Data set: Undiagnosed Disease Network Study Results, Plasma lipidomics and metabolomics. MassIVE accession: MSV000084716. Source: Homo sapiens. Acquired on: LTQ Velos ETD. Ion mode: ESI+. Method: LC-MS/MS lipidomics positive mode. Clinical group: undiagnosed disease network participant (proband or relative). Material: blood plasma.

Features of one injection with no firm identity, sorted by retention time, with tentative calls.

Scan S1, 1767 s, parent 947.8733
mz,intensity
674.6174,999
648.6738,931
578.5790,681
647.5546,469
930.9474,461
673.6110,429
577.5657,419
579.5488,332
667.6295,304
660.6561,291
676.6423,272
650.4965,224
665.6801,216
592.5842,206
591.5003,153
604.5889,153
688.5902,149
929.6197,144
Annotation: Ion formula probably C59H115N2O6+. A better scan would help confirm this.

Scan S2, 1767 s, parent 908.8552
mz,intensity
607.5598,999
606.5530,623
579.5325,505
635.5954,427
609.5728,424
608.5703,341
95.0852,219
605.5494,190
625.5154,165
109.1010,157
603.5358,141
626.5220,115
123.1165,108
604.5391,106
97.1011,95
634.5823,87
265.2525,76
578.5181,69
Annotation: Ion formula probably C57H112NO6+. What was isolated is the M+2 isotope of that ion.

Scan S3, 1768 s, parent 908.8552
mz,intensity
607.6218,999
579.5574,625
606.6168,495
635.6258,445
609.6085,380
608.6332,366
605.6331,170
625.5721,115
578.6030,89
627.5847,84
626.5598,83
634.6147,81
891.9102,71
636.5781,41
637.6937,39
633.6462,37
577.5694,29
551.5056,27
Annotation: Composition C57H112NO6+; not identified further. What was isolated is the M+2 isotope of that ion.

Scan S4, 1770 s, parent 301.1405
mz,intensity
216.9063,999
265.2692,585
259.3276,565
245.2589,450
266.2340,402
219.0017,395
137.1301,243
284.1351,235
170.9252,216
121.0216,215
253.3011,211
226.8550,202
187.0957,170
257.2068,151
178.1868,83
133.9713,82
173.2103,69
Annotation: Ion formula probably C16H22NaO4+. A better scan would help confirm this.

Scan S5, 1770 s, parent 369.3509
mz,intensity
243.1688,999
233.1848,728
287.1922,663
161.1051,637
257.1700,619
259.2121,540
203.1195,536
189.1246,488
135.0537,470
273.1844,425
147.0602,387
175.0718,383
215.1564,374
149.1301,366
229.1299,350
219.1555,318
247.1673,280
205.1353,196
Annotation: Ion formula probably C27H45+. A better scan would help confirm this. Some main peaks are unassigned, so the spectrum may be mixed.

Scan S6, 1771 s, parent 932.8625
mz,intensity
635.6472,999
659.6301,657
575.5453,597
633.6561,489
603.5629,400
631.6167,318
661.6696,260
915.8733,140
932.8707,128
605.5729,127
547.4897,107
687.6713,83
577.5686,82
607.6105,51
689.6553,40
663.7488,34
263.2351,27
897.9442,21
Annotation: Ion formula probably C59H114NO6+.

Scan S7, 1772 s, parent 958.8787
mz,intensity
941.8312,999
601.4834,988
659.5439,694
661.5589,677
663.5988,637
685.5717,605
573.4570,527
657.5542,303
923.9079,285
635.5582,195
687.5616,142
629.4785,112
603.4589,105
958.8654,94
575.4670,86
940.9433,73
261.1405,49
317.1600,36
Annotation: Ion formula probably C61H116NO6+.

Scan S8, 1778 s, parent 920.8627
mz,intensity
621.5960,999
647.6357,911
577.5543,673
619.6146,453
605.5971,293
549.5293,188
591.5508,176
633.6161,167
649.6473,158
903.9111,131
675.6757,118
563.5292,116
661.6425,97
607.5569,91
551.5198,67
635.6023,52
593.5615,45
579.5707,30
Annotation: Composition C58H114NO6+; not identified further.

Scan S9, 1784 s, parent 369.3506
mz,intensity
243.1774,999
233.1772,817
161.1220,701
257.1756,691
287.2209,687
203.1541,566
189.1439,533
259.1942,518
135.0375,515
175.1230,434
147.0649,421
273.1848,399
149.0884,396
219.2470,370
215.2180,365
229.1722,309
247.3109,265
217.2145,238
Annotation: Composition C27H45+; not identified further. A better scan would help confirm this. Some main peaks are unassigned, so the spectrum may be mixed.

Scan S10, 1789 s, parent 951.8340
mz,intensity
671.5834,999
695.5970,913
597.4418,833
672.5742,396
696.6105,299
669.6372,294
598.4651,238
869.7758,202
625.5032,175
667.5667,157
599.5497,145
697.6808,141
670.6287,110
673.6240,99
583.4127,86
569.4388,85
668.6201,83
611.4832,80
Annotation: Composition C60H112NaO6+; not identified further. Another ion of the same compound would help confirm this.

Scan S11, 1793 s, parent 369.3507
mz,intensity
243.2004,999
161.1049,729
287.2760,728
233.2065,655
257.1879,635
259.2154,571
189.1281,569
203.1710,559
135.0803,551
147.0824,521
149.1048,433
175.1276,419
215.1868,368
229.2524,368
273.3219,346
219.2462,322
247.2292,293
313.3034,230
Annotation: Composition C27H45+; not identified further. A better scan would help confirm this. Some main peaks are unassigned, so the spectrum may be mixed.

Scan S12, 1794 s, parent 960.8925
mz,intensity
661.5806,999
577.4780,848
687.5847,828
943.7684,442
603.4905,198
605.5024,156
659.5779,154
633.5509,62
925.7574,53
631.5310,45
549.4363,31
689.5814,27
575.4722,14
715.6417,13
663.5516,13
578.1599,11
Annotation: Composition C61H118NO6+; not identified further. A better scan would help confirm this.

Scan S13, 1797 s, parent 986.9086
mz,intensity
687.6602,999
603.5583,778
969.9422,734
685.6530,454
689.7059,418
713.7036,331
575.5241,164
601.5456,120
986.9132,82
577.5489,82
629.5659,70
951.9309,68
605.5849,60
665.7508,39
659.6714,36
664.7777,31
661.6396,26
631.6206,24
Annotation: Ion formula probably C63H120NO6+.

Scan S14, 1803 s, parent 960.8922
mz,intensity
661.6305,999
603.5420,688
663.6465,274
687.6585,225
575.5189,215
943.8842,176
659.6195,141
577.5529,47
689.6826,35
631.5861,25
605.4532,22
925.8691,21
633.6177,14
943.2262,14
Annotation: Composition C61H118NO6+; not identified further.

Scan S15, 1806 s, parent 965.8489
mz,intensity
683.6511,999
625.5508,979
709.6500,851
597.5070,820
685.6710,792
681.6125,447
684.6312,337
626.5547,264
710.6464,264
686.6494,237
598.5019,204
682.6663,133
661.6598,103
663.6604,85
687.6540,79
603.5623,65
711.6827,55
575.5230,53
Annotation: Ion formula probably C63H113O6+. A better scan would help confirm this.

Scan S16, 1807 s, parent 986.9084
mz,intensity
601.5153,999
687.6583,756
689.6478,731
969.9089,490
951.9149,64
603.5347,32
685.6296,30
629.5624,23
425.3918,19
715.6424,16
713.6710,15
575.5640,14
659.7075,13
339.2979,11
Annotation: Composition C63H120NO6+; not identified further. A better scan would help confirm this.

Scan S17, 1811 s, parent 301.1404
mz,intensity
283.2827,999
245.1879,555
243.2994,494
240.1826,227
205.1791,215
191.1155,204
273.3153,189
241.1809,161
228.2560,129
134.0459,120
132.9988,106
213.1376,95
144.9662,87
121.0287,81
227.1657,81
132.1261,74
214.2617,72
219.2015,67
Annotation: Ion formula probably C16H22NaO4+. A better scan would help confirm this.

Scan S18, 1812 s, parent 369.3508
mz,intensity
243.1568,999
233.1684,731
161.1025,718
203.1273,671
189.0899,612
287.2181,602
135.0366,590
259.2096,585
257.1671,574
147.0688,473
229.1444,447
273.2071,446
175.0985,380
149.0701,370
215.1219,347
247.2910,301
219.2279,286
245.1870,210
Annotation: Composition C27H45+; not identified further. A better scan would help confirm this. Some main peaks are unassigned, so the spectrum may be mixed.

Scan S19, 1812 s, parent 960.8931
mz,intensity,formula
663.6425,999,
575.5041,719,C37H67O4+
687.6270,702,C45H83O4+
603.5356,368,C39H71O4+
943.8510,277,
659.6246,273,
661.6284,226,
689.6633,96,
925.7796,49,
631.6098,25,
577.5638,21,
263.1738,20,
715.6766,19,
547.5785,16,
425.3615,15,
Annotation: Composition C61H118NO6+; not identified further. Class: Glycerolipids. Estimated probability 1.00.

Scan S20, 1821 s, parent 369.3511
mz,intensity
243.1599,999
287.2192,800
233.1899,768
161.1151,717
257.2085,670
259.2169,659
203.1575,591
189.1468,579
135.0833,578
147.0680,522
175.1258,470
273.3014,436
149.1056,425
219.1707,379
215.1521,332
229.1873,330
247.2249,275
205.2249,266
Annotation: Ion formula probably C27H45+. A better scan would help confirm this. Some main peaks are unassigned, so the spectrum may be mixed.

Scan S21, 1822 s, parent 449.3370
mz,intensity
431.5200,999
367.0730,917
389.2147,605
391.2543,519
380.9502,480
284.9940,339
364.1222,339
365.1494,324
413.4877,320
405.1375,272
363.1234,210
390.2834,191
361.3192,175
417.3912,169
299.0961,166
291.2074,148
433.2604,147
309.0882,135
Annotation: Ion formula probably C26H45N2O4+. A better scan would help confirm this. Some main peaks are unassigned, so the spectrum may be mixed.

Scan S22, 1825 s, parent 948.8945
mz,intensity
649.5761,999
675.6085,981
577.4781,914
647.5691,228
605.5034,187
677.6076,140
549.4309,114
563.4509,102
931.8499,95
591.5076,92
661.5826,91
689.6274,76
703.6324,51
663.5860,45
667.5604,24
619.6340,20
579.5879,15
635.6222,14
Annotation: Ion C60H118NO6+, likely [M+NH4]+ of C60H114O6; structure open. Some main peaks are unassigned, so the spectrum may be mixed.

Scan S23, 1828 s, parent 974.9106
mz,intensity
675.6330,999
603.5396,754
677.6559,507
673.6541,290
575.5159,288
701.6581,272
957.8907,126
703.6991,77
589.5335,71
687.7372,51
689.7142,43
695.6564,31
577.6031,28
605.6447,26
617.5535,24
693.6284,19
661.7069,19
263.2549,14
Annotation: Composition C62H120NO6+; not identified further.

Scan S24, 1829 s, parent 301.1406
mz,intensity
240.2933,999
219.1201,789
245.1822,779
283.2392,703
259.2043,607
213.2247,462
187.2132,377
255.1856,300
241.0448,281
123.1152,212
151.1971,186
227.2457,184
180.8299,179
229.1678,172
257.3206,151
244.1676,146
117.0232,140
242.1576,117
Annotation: Ion formula probably C16H22NaO4+. A better scan would help confirm this.

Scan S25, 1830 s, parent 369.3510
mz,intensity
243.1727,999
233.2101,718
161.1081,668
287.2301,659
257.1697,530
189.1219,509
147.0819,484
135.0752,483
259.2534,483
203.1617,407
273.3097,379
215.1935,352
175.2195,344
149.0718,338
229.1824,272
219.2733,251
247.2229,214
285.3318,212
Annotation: Composition C27H45+; not identified further. A better scan would help confirm this. Some main peaks are unassigned, so the spectrum may be mixed.
